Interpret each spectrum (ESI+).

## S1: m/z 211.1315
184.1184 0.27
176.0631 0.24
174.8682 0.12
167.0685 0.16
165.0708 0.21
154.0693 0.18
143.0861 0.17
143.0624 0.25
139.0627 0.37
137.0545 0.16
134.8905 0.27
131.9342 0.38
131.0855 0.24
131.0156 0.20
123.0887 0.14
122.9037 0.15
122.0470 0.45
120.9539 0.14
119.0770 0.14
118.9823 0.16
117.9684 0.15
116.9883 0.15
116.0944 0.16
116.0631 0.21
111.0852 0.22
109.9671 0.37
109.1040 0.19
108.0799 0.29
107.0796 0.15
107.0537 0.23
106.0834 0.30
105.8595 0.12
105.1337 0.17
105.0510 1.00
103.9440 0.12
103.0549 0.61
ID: No confident match or formula. Observed at 18.1 min.

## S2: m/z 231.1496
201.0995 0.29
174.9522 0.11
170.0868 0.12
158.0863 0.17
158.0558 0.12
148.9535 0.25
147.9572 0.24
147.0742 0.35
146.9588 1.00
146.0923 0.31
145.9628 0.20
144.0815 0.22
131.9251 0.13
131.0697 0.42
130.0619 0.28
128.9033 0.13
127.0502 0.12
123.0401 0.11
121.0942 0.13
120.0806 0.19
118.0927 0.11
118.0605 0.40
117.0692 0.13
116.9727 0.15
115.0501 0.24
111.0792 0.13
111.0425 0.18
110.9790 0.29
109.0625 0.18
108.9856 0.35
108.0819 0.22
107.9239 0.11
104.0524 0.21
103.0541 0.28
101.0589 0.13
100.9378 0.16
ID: By mass alone: 120.0806 C8H10N+, 103.0541 C8H7+. Commonly read as 120.0806 (phenylalanine immonium), though other structures fit. Observed at 18.1 min.

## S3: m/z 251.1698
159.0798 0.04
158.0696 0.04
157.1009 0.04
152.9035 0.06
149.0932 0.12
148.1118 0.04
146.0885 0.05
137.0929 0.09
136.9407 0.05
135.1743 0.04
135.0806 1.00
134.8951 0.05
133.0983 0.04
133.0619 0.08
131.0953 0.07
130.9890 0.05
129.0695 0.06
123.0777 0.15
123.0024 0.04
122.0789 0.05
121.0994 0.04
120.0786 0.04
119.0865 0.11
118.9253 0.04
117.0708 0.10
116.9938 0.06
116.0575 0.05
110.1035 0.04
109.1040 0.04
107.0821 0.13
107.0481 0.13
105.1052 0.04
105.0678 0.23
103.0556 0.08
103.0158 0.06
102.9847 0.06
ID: No annotation. Observed at 17.8 min.

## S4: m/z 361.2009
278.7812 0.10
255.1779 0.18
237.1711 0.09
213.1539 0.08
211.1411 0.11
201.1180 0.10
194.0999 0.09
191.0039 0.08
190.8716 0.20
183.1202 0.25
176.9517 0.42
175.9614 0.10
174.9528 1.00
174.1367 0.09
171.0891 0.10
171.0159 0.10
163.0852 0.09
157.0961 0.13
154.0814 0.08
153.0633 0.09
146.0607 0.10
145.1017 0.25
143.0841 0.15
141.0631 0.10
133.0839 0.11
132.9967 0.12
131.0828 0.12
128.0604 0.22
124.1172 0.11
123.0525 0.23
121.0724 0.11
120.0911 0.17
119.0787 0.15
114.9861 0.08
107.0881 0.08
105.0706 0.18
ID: Tentative composition C21H29O5+. Some main peaks are unassigned, so the spectrum may be mixed. Observed at 17.8 min.

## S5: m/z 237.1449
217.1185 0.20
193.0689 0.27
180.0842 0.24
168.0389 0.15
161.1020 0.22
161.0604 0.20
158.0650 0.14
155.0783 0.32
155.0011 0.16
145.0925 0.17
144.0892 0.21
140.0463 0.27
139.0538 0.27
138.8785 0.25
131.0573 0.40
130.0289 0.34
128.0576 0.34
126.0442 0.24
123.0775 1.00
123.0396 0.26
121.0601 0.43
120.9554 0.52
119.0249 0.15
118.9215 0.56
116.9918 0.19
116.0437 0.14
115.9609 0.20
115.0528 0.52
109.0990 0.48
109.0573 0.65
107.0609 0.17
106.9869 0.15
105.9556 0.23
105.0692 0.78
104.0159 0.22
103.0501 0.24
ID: By mass alone: 103.0501 C3H7N2O2+. Observed at 18.0 min.

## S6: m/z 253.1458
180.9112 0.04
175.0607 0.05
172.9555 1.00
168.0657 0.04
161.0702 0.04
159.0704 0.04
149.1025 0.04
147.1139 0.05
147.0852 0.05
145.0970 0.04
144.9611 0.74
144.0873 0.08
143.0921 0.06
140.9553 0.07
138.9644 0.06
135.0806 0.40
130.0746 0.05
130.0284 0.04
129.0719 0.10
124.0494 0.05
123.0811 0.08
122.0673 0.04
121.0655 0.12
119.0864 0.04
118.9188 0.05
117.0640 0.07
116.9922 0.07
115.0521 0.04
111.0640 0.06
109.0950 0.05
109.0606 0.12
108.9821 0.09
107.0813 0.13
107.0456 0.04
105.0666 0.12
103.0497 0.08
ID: No annotation. Observed at 18.0 min.

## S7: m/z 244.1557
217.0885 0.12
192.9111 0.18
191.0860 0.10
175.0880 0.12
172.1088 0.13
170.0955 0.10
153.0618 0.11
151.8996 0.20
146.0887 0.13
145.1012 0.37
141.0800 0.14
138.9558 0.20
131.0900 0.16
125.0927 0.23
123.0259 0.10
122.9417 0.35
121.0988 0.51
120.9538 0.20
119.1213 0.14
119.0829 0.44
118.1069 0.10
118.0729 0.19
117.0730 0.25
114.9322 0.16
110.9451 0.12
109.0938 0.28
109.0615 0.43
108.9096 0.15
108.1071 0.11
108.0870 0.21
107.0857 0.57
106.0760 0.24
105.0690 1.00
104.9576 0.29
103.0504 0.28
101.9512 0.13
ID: By mass alone: 172.1088 C7H14N3O2+, 107.0857 C8H11+. Observed at 18.0 min.

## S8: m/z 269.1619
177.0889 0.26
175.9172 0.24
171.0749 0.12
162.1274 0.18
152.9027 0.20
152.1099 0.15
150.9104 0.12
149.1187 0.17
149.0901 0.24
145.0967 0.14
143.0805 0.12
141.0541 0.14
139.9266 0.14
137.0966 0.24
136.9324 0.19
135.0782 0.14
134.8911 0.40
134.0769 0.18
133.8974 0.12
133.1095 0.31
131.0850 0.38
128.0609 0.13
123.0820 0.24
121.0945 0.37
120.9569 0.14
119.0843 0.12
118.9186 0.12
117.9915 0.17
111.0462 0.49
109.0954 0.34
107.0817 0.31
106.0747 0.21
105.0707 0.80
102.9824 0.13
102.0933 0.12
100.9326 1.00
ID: By mass alone: 162.1274 C11H16N+, 137.0966 C9H13O+, 107.0817 C3H11N2O2+. Observed at 17.7 min.

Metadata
Listed for the study as a whole: rat, mouse
Acquired on: 6530 QTOF/MS
Preparation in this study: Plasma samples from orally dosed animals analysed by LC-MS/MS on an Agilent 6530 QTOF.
Material: plasma
Time: 2 h
Project: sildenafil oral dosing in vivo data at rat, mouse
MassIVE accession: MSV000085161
